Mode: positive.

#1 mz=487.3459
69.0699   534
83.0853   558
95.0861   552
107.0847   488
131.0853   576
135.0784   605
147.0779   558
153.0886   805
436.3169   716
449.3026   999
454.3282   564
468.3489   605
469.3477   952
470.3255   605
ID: Tentative composition C30H47O5+. Retention 10.6 min.

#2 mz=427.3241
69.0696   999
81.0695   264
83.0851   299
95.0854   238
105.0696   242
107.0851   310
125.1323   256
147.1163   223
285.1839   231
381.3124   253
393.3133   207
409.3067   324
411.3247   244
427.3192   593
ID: Ion C28H43O3+, likely [M+H]+ of C28H42O3; structure open. Class: Steroids and steroid derivatives. Estimated probability 0.72. Retention 10.9 min.
Fragment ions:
  69.0696 C5H9+
  81.0695 C6H9+
  83.0851 C6H11+
  95.0854 C7H11+
  105.0696 C8H9+
  107.0851 C8H11+
  125.1323 C9H17+
  147.1163 C11H15+
  285.1839 C19H25O2+
  381.3124 C27H41O+ loss of CH2O2
  409.3067 C28H41O2+ loss of H2O
  427.3192 C28H43O3+ (precursor)
Possible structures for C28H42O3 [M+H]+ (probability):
  5,8-Epidioxyergosta-6,9(11),22-trien-3-ol, CC(C)C(C)C=CC(C)C1CCC2C34C=CC5(CC(O)CCC5(C)C3=CCC12C)OO4 0.19
  CC(C)C(C)C=CC(C)C1CCC2C3=CC(=O)C45CCCCC4(C)C3(CCC21C)OO5 (in silico) 0.03
  something else 0.78

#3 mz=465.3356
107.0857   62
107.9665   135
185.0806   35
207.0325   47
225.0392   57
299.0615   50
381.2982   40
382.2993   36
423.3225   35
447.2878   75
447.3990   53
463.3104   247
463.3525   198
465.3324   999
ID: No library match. No formula scored well. Small ions: 107.0857 C8H11+. Retention 11.5 min.

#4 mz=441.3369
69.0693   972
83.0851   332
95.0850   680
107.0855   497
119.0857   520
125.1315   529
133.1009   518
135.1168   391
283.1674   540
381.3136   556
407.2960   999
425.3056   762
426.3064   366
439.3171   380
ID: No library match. No formula scored well. Small ions: 135.1168 C10H15+, 133.1009 C10H13+, 125.1315 C9H17+, 119.0857 C9H11+, 107.0855 C8H11+, 95.0850 C7H11+, 83.0851 C6H11+, 69.0693 C5H9+. Retention 11.0 min.

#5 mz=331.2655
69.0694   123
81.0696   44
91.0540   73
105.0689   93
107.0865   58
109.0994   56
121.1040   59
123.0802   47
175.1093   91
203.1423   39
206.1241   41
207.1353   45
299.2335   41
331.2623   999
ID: Tentative composition C22H35O2+. Retention 11.0 min.

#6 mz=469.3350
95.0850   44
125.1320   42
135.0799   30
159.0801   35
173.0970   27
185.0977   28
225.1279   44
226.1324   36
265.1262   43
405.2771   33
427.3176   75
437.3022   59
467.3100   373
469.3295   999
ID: Tentative composition C30H45O4+. Retention 11.0 min.

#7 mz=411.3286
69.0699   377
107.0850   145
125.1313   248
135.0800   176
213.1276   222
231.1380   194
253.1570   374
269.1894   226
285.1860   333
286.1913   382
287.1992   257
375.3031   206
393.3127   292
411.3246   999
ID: Tentative composition C28H43O2+. Class: Steroids and steroid derivatives. Estimated probability 0.84. Retention 11.2 min.
Fragment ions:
  69.0699 C5H9+
  107.0850 C8H11+
  125.1313 C9H17+
  135.0800 C9H11O+
  213.1276 C15H17O+
  231.1380 C15H19O2+
  253.1570 C18H21O+
  269.1894 C19H25O+
  285.1860 C19H25O2+
  286.1913 C19H26O2+•
  287.1992 C19H27O2+
  375.3031 C28H39+ loss of 2 H2O
  393.3127 C28H41O+ loss of H2O
  411.3246 C28H43O2+ (precursor)

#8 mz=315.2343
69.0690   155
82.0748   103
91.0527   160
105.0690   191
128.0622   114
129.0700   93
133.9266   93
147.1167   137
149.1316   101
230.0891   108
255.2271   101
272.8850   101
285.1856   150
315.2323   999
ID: Tentative composition C21H31O2+. Retention 10.7 min.

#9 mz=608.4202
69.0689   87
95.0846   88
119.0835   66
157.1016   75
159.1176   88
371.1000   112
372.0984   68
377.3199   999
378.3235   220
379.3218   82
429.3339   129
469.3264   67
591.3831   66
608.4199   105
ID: Tentative composition C34H58NO8+. Some main peaks are unassigned, so the spectrum may be mixed. Retention 11.0 min.

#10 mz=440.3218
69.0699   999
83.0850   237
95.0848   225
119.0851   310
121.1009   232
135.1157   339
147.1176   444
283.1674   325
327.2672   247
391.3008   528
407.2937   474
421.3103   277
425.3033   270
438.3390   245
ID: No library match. Candidate ion formulas, none certain: C28H42NO3+, score 0.50. Top candidate: [M+H]+ of C28H41NO3. If C28H42NO3+: fragments: 327.2672 C23H35O+, 283.1674 C19H23O2+, 147.1176 C11H15+, 135.1157 C10H15+, 121.1009 C9H13+, 119.0851 C9H11+, 95.0848 C7H11+, 83.0850 C6H11+, 69.0699 C5H9+. Retention 11.1 min.

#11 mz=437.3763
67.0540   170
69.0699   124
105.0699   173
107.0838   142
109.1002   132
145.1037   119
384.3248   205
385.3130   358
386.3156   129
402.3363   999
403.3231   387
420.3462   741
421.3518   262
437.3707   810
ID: Tentative composition C26H49N2O3+. This scan alone may not settle the call. Estimated probability 0.85. Retention 10.6 min.
Fragment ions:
  67.0540 C5H7+
  69.0699 C5H9+
  105.0699 C8H9+
  109.1002 C8H13+
  384.3248 C26H42NO+ loss of 2 H2O + NH3
  402.3363 C26H44NO2+ loss of H2O + NH3
  420.3462 C26H46NO3+ loss of NH3
  437.3707 C26H49N2O3+ (precursor)

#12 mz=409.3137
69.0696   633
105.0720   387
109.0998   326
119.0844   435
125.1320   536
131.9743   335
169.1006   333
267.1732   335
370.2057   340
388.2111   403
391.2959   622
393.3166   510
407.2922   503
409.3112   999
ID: Tentative composition C28H41O2+. Retention 10.9 min.

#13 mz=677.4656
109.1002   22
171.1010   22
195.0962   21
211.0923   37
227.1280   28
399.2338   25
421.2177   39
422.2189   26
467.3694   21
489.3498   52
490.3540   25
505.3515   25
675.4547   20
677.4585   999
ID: Ion formula C37H66NaO9+; adduct and structure open. Class: Glycerolipids. This scan alone may not settle the call. Estimated probability 0.93. Retention 11.4 min.
Fragment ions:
  109.1002 C8H13+
  171.1010 C9H15O3+
  211.0923 C9H16NaO4+
  227.1280 C12H19O4+
  399.2338 C19H36NaO7+
  421.2177 C21H34NaO7+
  677.4585 C37H66NaO9+ (precursor)

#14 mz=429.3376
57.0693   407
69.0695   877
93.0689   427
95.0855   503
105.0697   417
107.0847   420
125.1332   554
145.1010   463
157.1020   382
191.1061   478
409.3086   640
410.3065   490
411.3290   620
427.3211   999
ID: Tentative composition C28H45O3+. Estimated probability 0.58. Retention 10.7 min.
Fragment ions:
  57.0693 C4H9+
  69.0695 C5H9+
  93.0689 C7H9+
  95.0855 C7H11+
  105.0697 C8H9+
  107.0847 C8H11+
  125.1332 C9H17+
  145.1010 C11H13+
  157.1020 C12H13+
  191.1061 C12H15O2+

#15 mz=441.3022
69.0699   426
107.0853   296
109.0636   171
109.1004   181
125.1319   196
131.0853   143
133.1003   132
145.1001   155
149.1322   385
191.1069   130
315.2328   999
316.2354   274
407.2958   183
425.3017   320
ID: Ion C28H41O4+, likely [M+H]+ of C28H40O4; structure open. This scan alone may not settle the call. Estimated probability 0.77. Retention 10.7 min.
Fragment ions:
  69.0699 C5H9+
  107.0853 C8H11+
  109.0636 C7H9O+
  109.1004 C8H13+
  125.1319 C9H17+
  131.0853 C10H11+
  133.1003 C10H13+
  145.1001 C11H13+
  149.1322 C11H17+
  191.1069 C12H15O2+
  315.2328 C21H31O2+
Possible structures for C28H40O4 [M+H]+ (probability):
  Jiangxienone, CC(C)C(C)C=CC(C)C1CCC2C(=CC(=O)OC3(C)CCC=CC3=O)C(=O)CCC21C 0.12
  something else 0.88

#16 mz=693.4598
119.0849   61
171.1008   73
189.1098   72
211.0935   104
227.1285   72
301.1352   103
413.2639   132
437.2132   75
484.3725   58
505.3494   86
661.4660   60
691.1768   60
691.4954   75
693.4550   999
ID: Tentative composition C37H66NaO10+. Retention 11.1 min.
Fragment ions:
  119.0849 C9H11+
  171.1008 C9H15O3+
  211.0935 C9H16NaO4+
  227.1285 C12H19O4+
  413.2639 C24H38NaO4+
  437.2132 C21H34NaO8+
  693.4550 C37H66NaO10+ (precursor)

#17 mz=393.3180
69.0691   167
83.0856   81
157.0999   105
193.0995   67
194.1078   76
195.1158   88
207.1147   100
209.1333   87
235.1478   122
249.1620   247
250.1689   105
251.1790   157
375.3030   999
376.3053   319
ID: Ion C28H41O+, likely [M+H]+ of C28H40O; structure open. Estimated probability 0.76. Retention 10.6 min.
Fragment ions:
  69.0691 C5H9+
  83.0856 C6H11+
  157.0999 C12H13+
  193.0995 C15H13+
  195.1158 C15H15+
  209.1333 C16H17+
  235.1478 C18H19+
  249.1620 C19H21+
  251.1790 C19H23+
  375.3030 C28H39+ loss of H2O

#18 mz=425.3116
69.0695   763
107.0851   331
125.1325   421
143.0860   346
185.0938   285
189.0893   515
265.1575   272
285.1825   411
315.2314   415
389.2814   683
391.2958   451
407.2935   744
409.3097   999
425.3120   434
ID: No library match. Candidate ion formulas, none certain: C28H41O3+, score 0.16. Small ions: 143.0860 C11H11+, 125.1325 C9H17+, 107.0851 C8H11+, 69.0695 C5H9+. Retention 10.7 min.

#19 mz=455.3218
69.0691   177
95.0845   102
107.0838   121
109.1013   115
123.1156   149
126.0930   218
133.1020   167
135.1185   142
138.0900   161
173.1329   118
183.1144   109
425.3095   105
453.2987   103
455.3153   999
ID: Tentative composition C29H43O4+. This scan alone may not settle the call. Retention 10.5 min.

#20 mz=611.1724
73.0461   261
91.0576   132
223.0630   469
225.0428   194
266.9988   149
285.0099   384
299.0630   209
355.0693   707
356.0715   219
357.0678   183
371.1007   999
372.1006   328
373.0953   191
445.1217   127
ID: Reads as siloxane background ion. Estimated probability 0.95. Retention 10.8 min.

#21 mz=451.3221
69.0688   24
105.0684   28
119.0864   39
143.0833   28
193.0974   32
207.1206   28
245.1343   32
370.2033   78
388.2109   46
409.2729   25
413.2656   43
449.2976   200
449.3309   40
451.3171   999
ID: Ion formula C28H44NaO3+; adduct and structure open. Another ion of the same compound would help confirm this. Retention 11.0 min.

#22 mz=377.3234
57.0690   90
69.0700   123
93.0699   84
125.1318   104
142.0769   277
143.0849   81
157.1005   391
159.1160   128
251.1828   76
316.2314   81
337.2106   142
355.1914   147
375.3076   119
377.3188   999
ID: Tentative composition C28H41+. This scan alone may not settle the call. Estimated probability 0.79. Retention 10.8 min.
Fragment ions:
  57.0690 C4H9+
  69.0700 C5H9+
  93.0699 C7H9+
  125.1318 C9H17+
  142.0769 C11H10+•
  143.0849 C11H11+
  157.1005 C12H13+
  159.1160 C12H15+
  377.3188 C28H41+ (precursor)
Possible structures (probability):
  5,6-Epoxyergosterol, CC(C)C(C)C=CC(C)C1CCC2C3=CC4OC45CC(O)CCC5(C)C3CCC21C as [M+H-2H2O]+ 0.07
  Cc1c2c(cc3c1CCC1(C)C3CCC1C(C)C=CC(C)C(C)C)CCC=C2 as [M+H]+ 0.05
  CC(C)C(C)C=CC(C)C1CCC2C3=C(C(O)CC21C)C1(C)CCC(O)CC1=CC3 as [M+H-2H2O]+ 0.03
  something else 0.85

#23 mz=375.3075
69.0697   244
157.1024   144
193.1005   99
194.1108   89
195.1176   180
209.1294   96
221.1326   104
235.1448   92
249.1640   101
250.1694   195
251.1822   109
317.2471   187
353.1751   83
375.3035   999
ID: Ion formula C28H39+; adduct and structure open. This scan alone may not settle the call. Retention 10.6 min.

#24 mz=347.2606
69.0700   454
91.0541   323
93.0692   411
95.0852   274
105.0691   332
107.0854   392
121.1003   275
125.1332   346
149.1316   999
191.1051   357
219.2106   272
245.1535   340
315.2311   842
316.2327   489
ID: Tentatively Volemolide, COC12CCC3(C)C(CCC3C(C)C=CC(C)C(C)C)C1=CC(=O)O2 or a related isomer (C22H34O3, [M+H]+). Estimated probability 0.50. Retention 10.6 min.
Fragment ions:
  69.0700 C5H9+
  91.0541 C7H7+
  93.0692 C7H9+
  95.0852 C7H11+
  105.0691 C8H9+
  107.0854 C8H11+
  121.1003 C9H13+
  125.1332 C9H17+
  149.1316 C11H17+
  191.1051 C12H15O2+
  219.2106 C16H27+
  245.1535 C16H21O2+
  315.2311 C21H31O2+ loss of CH4O
Possible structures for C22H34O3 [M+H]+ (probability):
  Volemolide, COC12CCC3(C)C(CCC3C(C)C=CC(C)C(C)C)C1=CC(=O)O2 0.43
  COC(=O)C1=CC(=O)CCC2(C)C1CCC2C(C)C=CC(C)C(C)C 0.06
  Demethylincisterol A5, CC(=CC(C)C1CCC2C3=CC(=O)OC3(O)CCC21C)C(C)C(C)C 0.04
  something else 0.47

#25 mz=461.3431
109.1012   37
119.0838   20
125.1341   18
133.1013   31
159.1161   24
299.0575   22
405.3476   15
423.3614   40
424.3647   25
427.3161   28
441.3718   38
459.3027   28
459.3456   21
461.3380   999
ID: Ion formula C30H46NaO2+; adduct and structure open. Another ion of the same compound would help confirm this. Retention 11.3 min.

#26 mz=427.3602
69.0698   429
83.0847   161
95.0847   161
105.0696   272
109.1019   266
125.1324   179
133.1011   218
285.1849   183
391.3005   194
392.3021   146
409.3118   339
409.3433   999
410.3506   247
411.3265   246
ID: Ion C29H47O2+, likely [M+H]+ of C29H46O2; structure open. Estimated probability 0.84. Retention 11.4 min.
Fragment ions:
  69.0698 C5H9+
  83.0847 C6H11+
  95.0847 C7H11+
  105.0696 C8H9+
  109.1019 C8H13+
  125.1324 C9H17+
  133.1011 C10H13+
  285.1849 C19H25O2+
  409.3433 C29H45O+ loss of H2O
  410.3506 C29H46O+•
  411.3265 C28H43O2+ loss of CH4

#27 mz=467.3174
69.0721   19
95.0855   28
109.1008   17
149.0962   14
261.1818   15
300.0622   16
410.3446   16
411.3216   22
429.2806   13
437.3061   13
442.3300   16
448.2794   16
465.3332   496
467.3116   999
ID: Ion formula C28H44NaO4+; adduct and structure open. Another ion of the same compound would help confirm this. Retention 11.4 min.

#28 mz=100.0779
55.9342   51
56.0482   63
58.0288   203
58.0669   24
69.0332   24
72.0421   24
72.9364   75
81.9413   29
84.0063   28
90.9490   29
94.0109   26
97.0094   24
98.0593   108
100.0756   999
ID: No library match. No formula scored well. Mass differences fit C2H2O to 58.0669, C3H6 to 58.0288. Retention 11.2 min.

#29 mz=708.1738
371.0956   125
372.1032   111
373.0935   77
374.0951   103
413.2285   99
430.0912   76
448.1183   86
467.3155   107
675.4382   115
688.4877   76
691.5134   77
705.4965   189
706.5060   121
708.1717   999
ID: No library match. No formula scored well. Retention 11.3 min.

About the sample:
Species: Stachybotrys
Mass spectrometer: Xevo G2 Q-Tof
Study: Stachybotrys at
Tags: spirolactans
Accession: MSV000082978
